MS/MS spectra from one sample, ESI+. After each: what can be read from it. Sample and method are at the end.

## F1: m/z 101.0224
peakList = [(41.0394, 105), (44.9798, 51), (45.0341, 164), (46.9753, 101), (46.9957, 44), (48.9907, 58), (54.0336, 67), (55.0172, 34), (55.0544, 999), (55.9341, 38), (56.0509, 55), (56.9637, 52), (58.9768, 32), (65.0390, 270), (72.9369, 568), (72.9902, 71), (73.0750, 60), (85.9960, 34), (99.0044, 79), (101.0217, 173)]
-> Low-mass fragments fit 45.0341 C2H5O+, 41.0394 C3H5+.

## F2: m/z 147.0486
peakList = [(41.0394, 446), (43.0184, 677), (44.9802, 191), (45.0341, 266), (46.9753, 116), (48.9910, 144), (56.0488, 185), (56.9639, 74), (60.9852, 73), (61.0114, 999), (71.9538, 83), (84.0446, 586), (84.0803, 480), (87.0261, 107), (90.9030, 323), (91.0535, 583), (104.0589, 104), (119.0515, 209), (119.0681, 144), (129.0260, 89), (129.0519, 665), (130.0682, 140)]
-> Low-mass fragments fit 45.0341 C2H5O+, 43.0184 C2H3O+, 41.0394 C3H5+.

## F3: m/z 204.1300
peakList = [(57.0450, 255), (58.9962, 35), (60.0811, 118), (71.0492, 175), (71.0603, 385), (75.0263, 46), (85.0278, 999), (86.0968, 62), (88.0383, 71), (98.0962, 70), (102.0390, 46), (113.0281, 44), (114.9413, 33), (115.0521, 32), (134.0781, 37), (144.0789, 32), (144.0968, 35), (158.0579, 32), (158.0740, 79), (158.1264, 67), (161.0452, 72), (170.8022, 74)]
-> Low-mass fragments fit 57.0450 C2H5N2+.

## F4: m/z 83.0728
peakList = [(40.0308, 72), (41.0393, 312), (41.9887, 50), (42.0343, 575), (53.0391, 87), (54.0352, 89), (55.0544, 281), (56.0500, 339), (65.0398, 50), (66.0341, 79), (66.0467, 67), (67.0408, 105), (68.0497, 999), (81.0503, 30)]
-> Low-mass fragments fit 68.0497 C4H6N+, 56.0500 C3H6N+, 55.0544 C4H7+, 53.0391 C4H5+, 42.0343 C2H4N+, 41.0393 C3H5+.

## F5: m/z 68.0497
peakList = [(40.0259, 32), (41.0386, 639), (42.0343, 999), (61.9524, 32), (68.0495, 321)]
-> Tentative composition C4H6N+. (p = 0.68).
Peak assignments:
- m/z 41.0386 C3H5+ (HCN lost)
- m/z 42.0343 C2H4N+ (C2H2 lost)
- m/z 68.0495 C4H6N+ (precursor)

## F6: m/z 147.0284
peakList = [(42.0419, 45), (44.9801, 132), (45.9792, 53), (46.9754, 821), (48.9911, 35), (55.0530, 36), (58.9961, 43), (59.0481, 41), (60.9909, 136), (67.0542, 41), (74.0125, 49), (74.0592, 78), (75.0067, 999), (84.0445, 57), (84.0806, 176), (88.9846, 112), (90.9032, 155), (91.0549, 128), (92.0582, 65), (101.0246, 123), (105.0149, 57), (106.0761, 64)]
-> Low-mass fragments fit 84.0445 C4H6NO+, 75.0067 C2H3O3+.

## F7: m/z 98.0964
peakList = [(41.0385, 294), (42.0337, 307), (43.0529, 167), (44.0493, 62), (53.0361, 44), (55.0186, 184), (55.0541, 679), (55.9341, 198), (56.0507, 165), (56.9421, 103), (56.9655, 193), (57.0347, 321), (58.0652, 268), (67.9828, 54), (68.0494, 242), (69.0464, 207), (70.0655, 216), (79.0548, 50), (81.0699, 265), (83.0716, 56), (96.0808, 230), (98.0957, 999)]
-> Tentative composition C6H12N+. (p = 0.89).
Peak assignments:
- m/z 41.0385 C3H5+ (C3H7N lost)
- m/z 42.0337 C2H4N+ (C4H8 lost)
- m/z 43.0529 C3H7+ (C3H5N lost)
- m/z 44.0493 C2H6N+ (C4H6 lost)
- m/z 55.0541 C4H7+ (C2H5N lost)
- m/z 58.0652 C3H8N+ (C3H4 lost)
- m/z 68.0494 C4H6N+ (C2H6 lost)
- m/z 70.0655 C4H8N+ (C2H4 lost)
- m/z 81.0699 C6H9+ (NH3 lost)
- m/z 98.0957 C6H12N+ (precursor)

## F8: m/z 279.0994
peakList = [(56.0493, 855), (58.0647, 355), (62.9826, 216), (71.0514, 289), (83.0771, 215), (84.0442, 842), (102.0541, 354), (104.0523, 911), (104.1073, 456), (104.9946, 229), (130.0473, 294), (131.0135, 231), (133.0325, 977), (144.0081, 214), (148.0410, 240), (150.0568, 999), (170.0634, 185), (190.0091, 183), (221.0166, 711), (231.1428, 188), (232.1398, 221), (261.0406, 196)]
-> [M+H]+ of C10H18N2O5S; best candidate, uncertain: gamma-Glutamylmethionine, CSCCC(NC(=O)CCC(N)C(=O)O)C(=O)O. (p = 0.54).
Peak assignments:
- m/z 56.0493 C3H6N+
- m/z 58.0647 C3H8N+
- m/z 84.0442 C4H6NO+
- m/z 102.0541 C4H8NO2+
- m/z 104.0523 C4H10NS+
- m/z 104.1073 C5H14NO+
- m/z 133.0325 C5H9O2S+
- m/z 150.0568 C5H12NO2S+
- m/z 170.0634 C8H12NOS+
Chance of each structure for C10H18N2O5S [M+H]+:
- gamma-Glutamylmethionine, CSCCC(NC(=O)CCC(N)C(=O)O)C(=O)O (54%)
- Glu-Met, CSCCC(NC(=O)C(N)CCC(=O)O)C(=O)O (3%)
- not listed (43%)

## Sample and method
Source: Homo sapiens
Acquired on: 6545 Q-TOF LC/MS
Data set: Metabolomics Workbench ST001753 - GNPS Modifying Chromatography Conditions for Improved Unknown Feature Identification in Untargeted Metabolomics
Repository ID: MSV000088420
